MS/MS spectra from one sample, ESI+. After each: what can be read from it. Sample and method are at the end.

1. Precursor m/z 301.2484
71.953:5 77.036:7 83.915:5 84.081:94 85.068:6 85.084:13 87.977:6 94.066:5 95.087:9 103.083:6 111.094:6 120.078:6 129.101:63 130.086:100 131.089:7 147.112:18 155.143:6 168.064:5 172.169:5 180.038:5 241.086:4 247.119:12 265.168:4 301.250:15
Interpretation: Tentatively Lys-C10:0, CCCCCCCCCC(=O)NC(CCCCN)C(=O)O (C16H32N2O3, [M+H]+). Class: Carboxylic acids and derivatives. Estimated probability 0.63. Retention 320 s.
Fragment ions: 301.250: precursor | 172.169: C10H22NO+ | 155.143: C10H19O+ | 147.112: C6H15N2O2+ | 130.086: C6H12NO2+ | 129.101: C6H13N2O+ | 84.081: C5H10N+
Possible structures for C16H32N2O3 [M+H]+ (probability): Lys-C10:0, CCCCCCCCCC(=O)NC(CCCCN)C(=O)O: 63% | not listed: 37%

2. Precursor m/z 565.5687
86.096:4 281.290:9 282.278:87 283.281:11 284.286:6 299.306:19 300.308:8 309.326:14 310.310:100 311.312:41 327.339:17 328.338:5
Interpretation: Likely N-[2-(hexadecanoylamino)ethyl]octadecanamide, CCCCCCCCCCCCCCCCCC(=O)NCCNC(=O)CCCCCCCCCCCCCCC or a close isomer (C36H72N2O2, [M+H]+). Estimated probability 0.72. Retention 385 s.
Fragment ions: 310.310: C20H40NO+ | 309.326: C20H41N2+ | 299.306: C18H39N2O+ | 282.278: C18H36NO+ | 86.096: C5H12N+
Possible structures for C36H72N2O2 [M+H]+ (probability): N-[2-(hexadecanoylamino)ethyl]octadecanamide, CCCCCCCCCCCCCCCCCC(=O)NCCNC(=O)CCCCCCCCCCCCCCC: 72% | not listed: 28%

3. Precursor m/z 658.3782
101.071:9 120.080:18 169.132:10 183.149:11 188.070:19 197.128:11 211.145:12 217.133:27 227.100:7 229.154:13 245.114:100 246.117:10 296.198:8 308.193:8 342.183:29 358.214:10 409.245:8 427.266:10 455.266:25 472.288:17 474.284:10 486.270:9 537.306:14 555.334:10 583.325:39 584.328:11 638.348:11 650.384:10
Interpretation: Low-mass fragments fit 120.080 C8H10N+, 101.071 C4H9N2O+. Formula: undetermined. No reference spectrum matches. Retention 338 s.

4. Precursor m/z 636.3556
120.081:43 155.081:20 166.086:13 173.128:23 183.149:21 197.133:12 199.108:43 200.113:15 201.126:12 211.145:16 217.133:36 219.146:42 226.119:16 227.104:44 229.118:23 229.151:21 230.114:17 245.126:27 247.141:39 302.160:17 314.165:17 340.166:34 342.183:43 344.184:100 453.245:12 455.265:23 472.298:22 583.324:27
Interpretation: Low-mass fragments fit 120.081 C8H10N+. Formula: undetermined. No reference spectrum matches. Retention 340 s.

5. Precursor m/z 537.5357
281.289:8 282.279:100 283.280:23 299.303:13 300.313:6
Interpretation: Tentatively N-[2-(hexadecanoylamino)ethyl]hexadecanamide, CCCCCCCCCCCCCCCC(=O)NCCNC(=O)CCCCCCCCCCCCCCC or a related isomer (C34H68N2O2, [M+H]+). Class: Fatty Acyls. This scan alone may not settle the call. Estimated probability 0.59. Retention 383 s.
Fragment ions: 299.303: C18H39N2O+ | 282.279: C18H36NO+
Possible structures for C34H68N2O2 [M+H]+ (probability): N-[2-(hexadecanoylamino)ethyl]hexadecanamide, CCCCCCCCCCCCCCCC(=O)NCCNC(=O)CCCCCCCCCCCCCCC: 59% | not listed: 41%

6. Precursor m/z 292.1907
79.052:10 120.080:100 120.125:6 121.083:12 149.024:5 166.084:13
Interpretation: Tentatively Phe-C8:0, CCCCCCCC(=O)NC(Cc1ccccc1)C(=O)O (C17H25NO3, [M+H]+). Class: Carboxylic acids and derivatives. Estimated probability 0.59. Retention 368 s.
Fragment ions: 166.084: C9H12NO2+ | 149.024: C8H5O3+ | 120.080: C8H10N+
Possible structures for C17H25NO3 [M+H]+ (probability): Phe-C8:0, CCCCCCCC(=O)NC(Cc1ccccc1)C(=O)O: 59% | not listed: 41%

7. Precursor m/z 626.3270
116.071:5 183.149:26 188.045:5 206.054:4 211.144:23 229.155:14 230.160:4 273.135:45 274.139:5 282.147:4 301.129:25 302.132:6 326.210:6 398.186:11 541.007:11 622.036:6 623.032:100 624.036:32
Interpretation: C31H44N7O7+; most likely C31H43N7O7 as [M+H]+. No structure assigned. Estimated probability 0.93. Retention 354 s.
Fragment ions: 326.210: C21H28NO2+ | 229.155: C11H21N2O3+ | 211.144: C11H19N2O2+ | 206.054: C9H8N3O3+ | 188.045: C9H6N3O2+ | 183.149: C10H19N2O+ | 116.071: C5H10NO2+

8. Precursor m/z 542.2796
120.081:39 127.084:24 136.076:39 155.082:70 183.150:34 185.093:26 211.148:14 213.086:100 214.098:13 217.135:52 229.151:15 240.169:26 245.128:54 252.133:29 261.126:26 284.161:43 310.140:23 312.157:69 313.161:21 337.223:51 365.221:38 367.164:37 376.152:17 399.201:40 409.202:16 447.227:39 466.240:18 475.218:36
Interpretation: Low-mass fragments fit 136.076 C8H10NO+, 120.081 C8H10N+. Formula: undetermined. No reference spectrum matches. Retention 357 s.

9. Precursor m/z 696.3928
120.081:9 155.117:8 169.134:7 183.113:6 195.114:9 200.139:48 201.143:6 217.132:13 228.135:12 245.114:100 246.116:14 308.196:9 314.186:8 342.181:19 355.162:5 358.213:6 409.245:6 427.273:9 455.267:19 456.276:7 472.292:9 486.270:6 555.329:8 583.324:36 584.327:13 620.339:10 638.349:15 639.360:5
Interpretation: Low-mass fragments fit 169.134 C9H17N2O+, 120.081 C8H10N+. Formula: undetermined. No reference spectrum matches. Retention 337 s.

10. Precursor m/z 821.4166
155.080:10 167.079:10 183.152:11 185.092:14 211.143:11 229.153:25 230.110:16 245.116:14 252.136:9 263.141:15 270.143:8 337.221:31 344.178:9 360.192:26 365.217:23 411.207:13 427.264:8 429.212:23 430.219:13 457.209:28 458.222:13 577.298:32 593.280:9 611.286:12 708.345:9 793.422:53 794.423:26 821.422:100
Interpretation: C41H57N8O10+; most likely C41H56N8O10 as [M+H]+. No structure assigned. This scan alone may not settle the call. Estimated probability 0.74. Retention 343 s.
Fragment ions: 821.422: precursor | 793.422: C40H57N8O9+ | 263.141: C19H19O+ | 252.136: C17H18NO+ | 245.116: C15H17O3+ | 229.153: C11H21N2O3+ | 211.143: C11H19N2O2+ | 185.092: C8H13N2O3+ | 155.080: C7H11N2O2+

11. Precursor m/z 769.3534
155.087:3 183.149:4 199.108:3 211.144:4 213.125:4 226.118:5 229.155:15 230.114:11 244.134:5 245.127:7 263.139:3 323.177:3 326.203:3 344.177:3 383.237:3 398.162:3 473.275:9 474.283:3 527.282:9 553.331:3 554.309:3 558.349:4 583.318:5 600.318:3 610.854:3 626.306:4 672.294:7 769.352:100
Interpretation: C39H50N6NaO9+; most likely C39H50N6O9 as [M+Na]+. No structure assigned. Class: Polypeptides. This ion alone may not settle the call. Estimated probability 0.89. Retention 320 s.
Fragment ions: 769.352: precursor | 244.134: C15H18NO2+ | 183.149: C10H19N2O+

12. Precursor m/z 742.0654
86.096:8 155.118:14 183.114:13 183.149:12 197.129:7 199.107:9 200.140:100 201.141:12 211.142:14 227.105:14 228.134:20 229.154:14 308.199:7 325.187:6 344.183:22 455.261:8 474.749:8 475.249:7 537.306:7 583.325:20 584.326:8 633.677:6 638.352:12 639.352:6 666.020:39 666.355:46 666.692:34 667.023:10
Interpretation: Low-mass fragments fit 155.118 C8H15N2O+, 86.096 C5H12N+. Formula: undetermined. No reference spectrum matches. Retention 346 s.

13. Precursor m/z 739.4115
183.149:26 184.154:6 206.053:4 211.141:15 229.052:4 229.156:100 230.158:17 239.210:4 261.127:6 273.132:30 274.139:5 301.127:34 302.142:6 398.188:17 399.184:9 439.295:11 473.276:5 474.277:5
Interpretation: Tentative composition C37H55N8O8+. Estimated probability 0.66. Retention 365 s.
Fragment ions: 239.210: C14H27N2O+ | 183.149: C10H19N2O+

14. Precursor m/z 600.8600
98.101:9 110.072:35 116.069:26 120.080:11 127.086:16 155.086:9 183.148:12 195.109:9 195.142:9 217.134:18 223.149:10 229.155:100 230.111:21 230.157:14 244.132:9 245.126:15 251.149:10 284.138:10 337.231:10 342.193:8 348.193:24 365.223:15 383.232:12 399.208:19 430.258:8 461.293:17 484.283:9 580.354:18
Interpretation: Low-mass fragments fit 120.080 C8H10N+, 116.069 C5H10NO2+. Formula: undetermined. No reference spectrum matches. Retention 344 s.

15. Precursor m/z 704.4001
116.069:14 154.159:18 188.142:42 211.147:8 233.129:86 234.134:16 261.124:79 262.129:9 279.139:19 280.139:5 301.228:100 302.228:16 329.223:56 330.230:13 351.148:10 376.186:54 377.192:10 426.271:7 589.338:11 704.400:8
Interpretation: C39H54N5O7+; most likely C39H53N5O7 as [M+H]+. No structure assigned. Class: Carboxylic acids and derivatives. Estimated probability 0.82. Retention 363 s.
Fragment ions: 704.400: precursor | 589.338: C34H45N4O5+ | 351.148: C24H19N2O+ | 330.230: C18H28N5O+ | 302.228: C16H32NO4+ | 301.228: C19H29N2O+ | 233.129: C13H17N2O2+ | 211.147: C16H19+ | 188.142: C13H18N+ | 154.159: C10H20N+ | 116.069: C5H10NO2+

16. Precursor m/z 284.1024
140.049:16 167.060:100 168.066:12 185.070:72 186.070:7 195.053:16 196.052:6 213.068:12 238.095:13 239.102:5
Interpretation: Tentatively 2-(9H-pyrido[3,4-b]indole-3-carbonylamino)propanoic acid, CC(NC(=O)c1cc2c(cn1)[nH]c1ccccc12)C(=O)O (C15H13N3O3, [M+H]+). Class: Indoles and derivatives. Estimated probability 0.51. Retention 357 s.
Fragment ions: 238.095: C14H12N3O+ | 185.070: C11H9N2O+ | 167.060: C11H7N2+ | 140.049: C10H6N+
Possible structures for C15H13N3O3 [M+H]+ (probability): 2-(9H-pyrido[3,4-b]indole-3-carbonylamino)propanoic acid, CC(NC(=O)c1cc2c(cn1)[nH]c1ccccc12)C(=O)O: 51% | CC(NC(=O)c1nccc2c1[nH]c1ccccc12)C(=O)O (in silico): 8% | not listed: 41%

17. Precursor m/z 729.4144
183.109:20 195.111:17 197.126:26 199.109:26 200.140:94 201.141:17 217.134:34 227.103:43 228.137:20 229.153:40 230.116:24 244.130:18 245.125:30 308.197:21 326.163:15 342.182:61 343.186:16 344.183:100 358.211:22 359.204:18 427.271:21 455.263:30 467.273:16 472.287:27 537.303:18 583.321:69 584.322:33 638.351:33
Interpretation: Neutral losses: C3H9NO2 to 638.351. Formula: undetermined. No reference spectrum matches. Retention 344 s.

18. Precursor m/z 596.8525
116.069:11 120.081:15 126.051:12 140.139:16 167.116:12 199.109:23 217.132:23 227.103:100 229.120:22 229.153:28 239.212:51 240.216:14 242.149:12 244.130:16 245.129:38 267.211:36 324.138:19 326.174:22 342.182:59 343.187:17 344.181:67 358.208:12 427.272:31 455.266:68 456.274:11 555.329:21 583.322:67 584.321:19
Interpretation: Low-mass fragments fit 116.069 C5H10NO2+. Formula: undetermined. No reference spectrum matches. Retention 358 s.

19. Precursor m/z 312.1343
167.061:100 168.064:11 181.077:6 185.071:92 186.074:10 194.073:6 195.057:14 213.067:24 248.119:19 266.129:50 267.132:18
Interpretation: Tentatively CC(C)C(NC(=O)c1cc2c(cn1)[nH]c1ccccc12)C(=O)O (C17H17N3O3, [M+H]+). Estimated probability 0.58. Retention 368 s.
Fragment ions: 266.129: C16H16N3O+ | 248.119: C16H14N3+ | 213.067: C12H9N2O2+ | 185.071: C11H9N2O+ | 167.061: C11H7N2+
Possible structures for C17H17N3O3 [M+H]+ (probability): CC(C)C(NC(=O)c1cc2c(cn1)[nH]c1ccccc12)C(=O)O: 58% | CC(C)C(NC(=O)c1nccc2c1[nH]c1ccccc12)C(=O)O (in silico): 5% | not listed: 37%

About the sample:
Sample origin: Staphylococcus aureus
Instrument: impact
Sample metadata: time: 3.5 h; medium: CA-MHB; strain: TCH1516; method: positive polarity, MS2
Title: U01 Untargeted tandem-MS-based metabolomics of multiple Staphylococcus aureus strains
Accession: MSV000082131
